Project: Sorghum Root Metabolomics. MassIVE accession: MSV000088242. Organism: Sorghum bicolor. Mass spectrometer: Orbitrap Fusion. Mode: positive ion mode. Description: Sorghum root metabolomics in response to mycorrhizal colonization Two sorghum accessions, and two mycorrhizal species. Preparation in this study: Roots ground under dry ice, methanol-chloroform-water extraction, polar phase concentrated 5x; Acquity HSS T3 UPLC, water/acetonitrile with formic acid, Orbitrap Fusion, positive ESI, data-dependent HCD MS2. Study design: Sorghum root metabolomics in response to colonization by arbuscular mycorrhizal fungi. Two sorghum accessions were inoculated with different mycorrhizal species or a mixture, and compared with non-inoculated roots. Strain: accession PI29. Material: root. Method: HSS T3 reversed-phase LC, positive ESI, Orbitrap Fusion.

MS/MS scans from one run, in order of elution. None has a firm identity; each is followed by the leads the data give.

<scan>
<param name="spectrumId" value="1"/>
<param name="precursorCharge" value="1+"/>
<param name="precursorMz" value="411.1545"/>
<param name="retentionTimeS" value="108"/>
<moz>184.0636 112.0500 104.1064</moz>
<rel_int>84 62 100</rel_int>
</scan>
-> Low-mass fragments fit 112.0500 C4H6N3O+, 104.1064 C5H14NO+.

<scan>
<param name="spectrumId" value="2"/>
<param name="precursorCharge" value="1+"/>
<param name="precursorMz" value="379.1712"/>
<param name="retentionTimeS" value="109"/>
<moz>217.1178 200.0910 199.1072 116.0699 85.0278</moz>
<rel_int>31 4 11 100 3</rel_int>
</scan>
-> Losses from the precursor: C6H10O5 to 217.1178, C6H12O6 to 199.1072. Assigned ions: 217.1178 C9H17N2O4+, 199.1072 C9H15N2O3+, 116.0699 C5H10NO2+. Ion C15H27N2O9+, likely [M+H]+ of C15H26N2O9; structure open.

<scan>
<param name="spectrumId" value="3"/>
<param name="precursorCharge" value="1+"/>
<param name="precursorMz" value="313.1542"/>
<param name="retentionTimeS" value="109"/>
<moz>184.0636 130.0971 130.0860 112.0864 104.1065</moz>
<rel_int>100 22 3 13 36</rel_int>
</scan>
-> Low-mass fragments fit 130.0971 C5H12N3O+, 112.0864 C5H10N3+, 104.1065 C5H14NO+.

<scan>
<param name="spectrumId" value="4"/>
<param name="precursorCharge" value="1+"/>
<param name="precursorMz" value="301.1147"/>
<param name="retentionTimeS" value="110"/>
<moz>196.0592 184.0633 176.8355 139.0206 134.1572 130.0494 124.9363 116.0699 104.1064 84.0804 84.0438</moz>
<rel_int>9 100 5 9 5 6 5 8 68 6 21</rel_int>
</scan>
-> Low-mass fragments fit 116.0699 C5H10NO2+, 104.1064 C5H14NO+, 84.0438 C4H6NO+.

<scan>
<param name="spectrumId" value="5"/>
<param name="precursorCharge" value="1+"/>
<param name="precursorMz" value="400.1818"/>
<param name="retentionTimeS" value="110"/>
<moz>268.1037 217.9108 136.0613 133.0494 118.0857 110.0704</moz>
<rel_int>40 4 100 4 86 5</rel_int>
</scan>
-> Low-mass fragments fit 136.0613 C5H6N5+, 118.0857 C5H12NO2+, 110.0704 C5H8N3+.

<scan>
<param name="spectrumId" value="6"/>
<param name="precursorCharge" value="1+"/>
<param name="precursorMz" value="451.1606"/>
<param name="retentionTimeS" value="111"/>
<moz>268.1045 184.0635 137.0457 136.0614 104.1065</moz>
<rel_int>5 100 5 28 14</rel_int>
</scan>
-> Low-mass fragments fit 136.0614 C5H6N5+, 104.1065 C5H14NO+.

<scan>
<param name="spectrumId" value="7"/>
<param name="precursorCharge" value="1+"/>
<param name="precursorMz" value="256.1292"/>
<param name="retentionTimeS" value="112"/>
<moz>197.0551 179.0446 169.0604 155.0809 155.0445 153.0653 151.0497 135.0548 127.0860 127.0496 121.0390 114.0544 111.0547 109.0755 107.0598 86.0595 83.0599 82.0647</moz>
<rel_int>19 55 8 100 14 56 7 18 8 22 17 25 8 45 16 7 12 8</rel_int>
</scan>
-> Losses from the precursor: C3H9N to 197.0551. Main product ions: 179.0446 C8H7N2O3+, 155.0809 C7H11N2O2+, 153.0653 C7H9N2O2+, 109.0755 C6H9N2+. Tentative composition C11H18N3O4+.

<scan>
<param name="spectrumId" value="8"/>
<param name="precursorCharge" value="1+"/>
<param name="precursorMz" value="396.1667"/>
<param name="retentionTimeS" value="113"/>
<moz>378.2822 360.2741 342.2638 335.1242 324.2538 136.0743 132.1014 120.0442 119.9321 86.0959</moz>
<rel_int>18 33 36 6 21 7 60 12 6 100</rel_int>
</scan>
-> Low-mass fragments fit 132.1014 C6H14NO2+, 86.0959 C5H12N+.

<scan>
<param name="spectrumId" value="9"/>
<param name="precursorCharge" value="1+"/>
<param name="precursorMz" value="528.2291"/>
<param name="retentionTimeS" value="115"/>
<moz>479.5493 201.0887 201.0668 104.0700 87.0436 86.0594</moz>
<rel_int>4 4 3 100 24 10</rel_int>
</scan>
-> Low-mass fragments fit 104.0700 C4H10NO2+, 87.0436 C4H7O2+, 86.0594 C4H8NO+. Candidate ion formulas, none certain: C29H35N3NaO3S+ 0.12.

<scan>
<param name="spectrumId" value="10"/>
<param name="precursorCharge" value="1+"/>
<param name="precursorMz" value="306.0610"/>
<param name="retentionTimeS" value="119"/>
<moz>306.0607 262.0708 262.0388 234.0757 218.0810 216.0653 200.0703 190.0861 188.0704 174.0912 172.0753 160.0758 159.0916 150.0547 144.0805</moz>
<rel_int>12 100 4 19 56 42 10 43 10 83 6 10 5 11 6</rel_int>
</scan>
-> Losses from the precursor: CO2 to 262.0708. Low-mass fragments fit 144.0805 C10H10N+.

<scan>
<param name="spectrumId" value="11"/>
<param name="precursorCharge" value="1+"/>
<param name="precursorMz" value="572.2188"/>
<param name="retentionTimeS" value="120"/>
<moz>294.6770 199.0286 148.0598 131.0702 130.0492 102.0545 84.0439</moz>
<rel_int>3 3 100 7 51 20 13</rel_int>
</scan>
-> Low-mass fragments fit 148.0598 C5H10NO4+, 130.0492 C5H8NO3+, 102.0545 C4H8NO2+.

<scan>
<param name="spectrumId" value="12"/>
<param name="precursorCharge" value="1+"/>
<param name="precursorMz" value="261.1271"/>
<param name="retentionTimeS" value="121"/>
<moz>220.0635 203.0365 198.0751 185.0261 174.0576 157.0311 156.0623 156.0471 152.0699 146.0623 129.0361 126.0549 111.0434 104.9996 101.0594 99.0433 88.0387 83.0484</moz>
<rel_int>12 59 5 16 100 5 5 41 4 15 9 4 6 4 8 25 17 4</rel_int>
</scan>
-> Low-mass fragments fit 101.0594 C5H9O2+, 99.0433 C5H7O2+, 88.0387 C3H6NO2+.

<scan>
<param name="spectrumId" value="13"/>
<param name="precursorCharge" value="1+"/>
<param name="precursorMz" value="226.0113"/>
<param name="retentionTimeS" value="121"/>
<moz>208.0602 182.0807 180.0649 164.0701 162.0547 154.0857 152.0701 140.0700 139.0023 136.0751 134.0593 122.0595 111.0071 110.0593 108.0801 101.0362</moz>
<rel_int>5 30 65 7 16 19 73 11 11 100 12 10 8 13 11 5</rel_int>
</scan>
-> Low-mass fragments fit 111.0071 C5H3O3+.

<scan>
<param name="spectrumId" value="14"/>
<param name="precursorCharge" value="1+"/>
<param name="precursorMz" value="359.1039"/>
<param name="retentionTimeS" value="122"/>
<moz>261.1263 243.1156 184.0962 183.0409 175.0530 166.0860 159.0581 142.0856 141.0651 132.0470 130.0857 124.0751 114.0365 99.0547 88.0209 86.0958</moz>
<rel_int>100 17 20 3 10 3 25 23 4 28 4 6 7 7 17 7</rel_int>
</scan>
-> Losses from the precursor: H3PO4 to 261.1263. Fragment formulas: 261.1263 C11H21N2O3S+, 159.0581 C6H11N2OS+, 142.0856 C7H12NO2+, 132.0470 C5H10NOS+. Likely Phosphopantetheine, CC(C)(COP(=O)(O)O)C(O)C(=O)NCCC(=O)NCCS (C11H23N2O7PS, [M+H]+).
Ranked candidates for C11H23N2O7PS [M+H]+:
- Phosphopantetheine, CC(C)(COP(=O)(O)O)C(O)C(=O)NCCC(=O)NCCS (79%)
- none of these (21%)

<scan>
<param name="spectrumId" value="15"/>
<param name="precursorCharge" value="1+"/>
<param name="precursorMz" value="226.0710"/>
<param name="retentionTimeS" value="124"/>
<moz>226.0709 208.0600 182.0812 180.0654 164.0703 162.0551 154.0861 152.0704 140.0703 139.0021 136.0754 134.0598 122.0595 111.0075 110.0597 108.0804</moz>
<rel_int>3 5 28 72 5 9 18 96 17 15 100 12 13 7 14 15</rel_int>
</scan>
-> Losses from the precursor: CO2 to 182.0812, CH2O2 to 180.0654, C2H2O3 to 152.0704, C3H2O3 to 140.0703. Assigned ions: 180.0654 C9H10NO3+, 152.0704 C8H10NO2+, 136.0754 C8H10NO+. Ion C10H12NO5+, likely [M+H]+ of C10H11NO5; structure open.

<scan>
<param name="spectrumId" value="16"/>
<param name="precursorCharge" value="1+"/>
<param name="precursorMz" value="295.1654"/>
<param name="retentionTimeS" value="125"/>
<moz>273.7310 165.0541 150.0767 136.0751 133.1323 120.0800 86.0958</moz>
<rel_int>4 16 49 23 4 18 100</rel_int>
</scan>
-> Fragment formulas: 165.0541 C9H9O3+, 136.0751 C8H10NO+, 120.0800 C8H10N+, 86.0958 C5H12N+. Likely H-Leu-Tyr-OH, CC(C)CC(N)C(=O)NC(Cc1ccc(O)cc1)C(=O)O or a close isomer (C15H22N2O4, [M+H]+). Class: Carboxylic acids and derivatives.
Ranked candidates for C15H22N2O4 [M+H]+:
- H-Leu-Tyr-OH, CC(C)CC(N)C(=O)NC(Cc1ccc(O)cc1)C(=O)O (31%)
- Ile-Tyr, CCC(C)C(N)C(=O)NC(Cc1ccc(O)cc1)C(=O)O (11%)
- none of these (58%)

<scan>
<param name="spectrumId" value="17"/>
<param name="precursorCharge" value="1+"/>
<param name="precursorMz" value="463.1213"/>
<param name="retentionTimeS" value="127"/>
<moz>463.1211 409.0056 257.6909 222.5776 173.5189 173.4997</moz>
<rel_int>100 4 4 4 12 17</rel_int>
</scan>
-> Ion formula C17H28KO12+; adduct and structure open. Another ion of the same compound would help confirm this.

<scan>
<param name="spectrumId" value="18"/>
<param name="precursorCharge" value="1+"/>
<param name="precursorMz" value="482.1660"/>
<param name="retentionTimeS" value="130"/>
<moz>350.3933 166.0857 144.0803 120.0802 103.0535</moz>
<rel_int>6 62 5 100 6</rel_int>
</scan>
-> Low-mass fragments fit 166.0857 C9H12NO2+, 120.0802 C8H10N+, 103.0535 C8H7+. Candidate ion formulas, none certain: C22H28NO11+ 0.85. The first would be C22H24O11 as [M+NH4]+.

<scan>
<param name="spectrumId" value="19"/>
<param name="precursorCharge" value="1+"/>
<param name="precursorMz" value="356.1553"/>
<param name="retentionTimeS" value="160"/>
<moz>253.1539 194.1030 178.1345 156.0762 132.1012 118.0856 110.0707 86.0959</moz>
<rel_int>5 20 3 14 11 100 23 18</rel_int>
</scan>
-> Low-mass fragments fit 118.0856 C5H12NO2+, 110.0707 C5H8N3+, 86.0959 C5H12N+.

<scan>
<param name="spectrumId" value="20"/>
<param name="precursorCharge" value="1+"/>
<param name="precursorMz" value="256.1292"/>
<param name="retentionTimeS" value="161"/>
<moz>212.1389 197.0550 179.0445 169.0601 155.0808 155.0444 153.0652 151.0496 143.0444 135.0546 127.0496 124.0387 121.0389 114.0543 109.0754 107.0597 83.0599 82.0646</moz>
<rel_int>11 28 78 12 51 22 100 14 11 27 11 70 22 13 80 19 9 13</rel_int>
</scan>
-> Losses from the precursor: CO2 to 212.1389, C3H9N to 197.0550. Peaks explained: 179.0445 C8H7N2O3+, 153.0652 C7H9N2O2+, 124.0387 C6H6NO2+, 109.0754 C6H9N2+. Tentative composition C11H18N3O4+.

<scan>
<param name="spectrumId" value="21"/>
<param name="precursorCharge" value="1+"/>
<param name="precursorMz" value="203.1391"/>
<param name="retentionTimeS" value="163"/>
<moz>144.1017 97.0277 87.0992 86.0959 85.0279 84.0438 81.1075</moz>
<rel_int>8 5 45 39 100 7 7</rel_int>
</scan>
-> Peaks explained: 86.0959 C5H12N+, 85.0279 C4H5O2+. Tentative composition C9H19N2O3+.

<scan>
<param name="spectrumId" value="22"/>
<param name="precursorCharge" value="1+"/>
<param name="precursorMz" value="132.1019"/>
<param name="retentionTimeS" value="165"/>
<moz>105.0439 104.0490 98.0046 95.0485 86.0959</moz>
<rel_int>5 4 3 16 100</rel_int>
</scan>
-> Losses from the precursor: CH2O2 to 86.0959. Ion C6H14NO2+, likely [M+H]+ of C6H13NO2; structure open. Class: Carboxylic acids and derivatives. A better scan would help confirm this.
Ranked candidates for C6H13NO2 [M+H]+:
- Isoleucine, CCC(C)C(N)C(=O)O (23%)
- Leucine, CC(C)CC(N)C(=O)O (3%)
- none of these (74%)

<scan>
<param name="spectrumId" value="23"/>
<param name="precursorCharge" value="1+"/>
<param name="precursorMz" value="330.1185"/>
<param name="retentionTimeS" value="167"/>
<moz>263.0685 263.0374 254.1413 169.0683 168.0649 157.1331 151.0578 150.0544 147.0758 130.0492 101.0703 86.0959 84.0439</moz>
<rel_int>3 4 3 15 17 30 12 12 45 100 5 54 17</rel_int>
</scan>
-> Losses from the precursor: C6H10O5 to 168.0649, C6H12O6 to 150.0544. Low-mass fragments fit 147.0758 C5H11N2O3+, 130.0492 C5H8NO3+, 86.0959 C5H12N+.

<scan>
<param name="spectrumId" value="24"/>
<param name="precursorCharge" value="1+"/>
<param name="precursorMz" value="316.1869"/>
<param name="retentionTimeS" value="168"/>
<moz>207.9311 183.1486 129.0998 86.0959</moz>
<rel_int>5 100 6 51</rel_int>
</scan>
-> Peaks explained: 183.1486 C10H19N2O+, 86.0959 C5H12N+. Ion C14H26N3O5+, likely [M+H]+ of C14H25N3O5; structure open.
Ranked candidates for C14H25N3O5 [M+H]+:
- Pro-Ile-Ser, CCC(C)C(NC(=O)C1CCCN1)C(=O)NC(CO)C(=O)O (27%)
- Leu-Pro-Ser, CC(C)CC(N)C(=O)N1CCCC1C(=O)NC(CO)C(=O)O (3%)
- none of these (70%)

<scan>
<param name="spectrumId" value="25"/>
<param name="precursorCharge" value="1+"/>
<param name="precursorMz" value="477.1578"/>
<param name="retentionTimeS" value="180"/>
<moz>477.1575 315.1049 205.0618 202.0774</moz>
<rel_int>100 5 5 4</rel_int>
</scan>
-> Ion C18H30NaO13+, likely [M+Na]+ of C18H30O13; structure open. Another ion of the same compound would help confirm this.
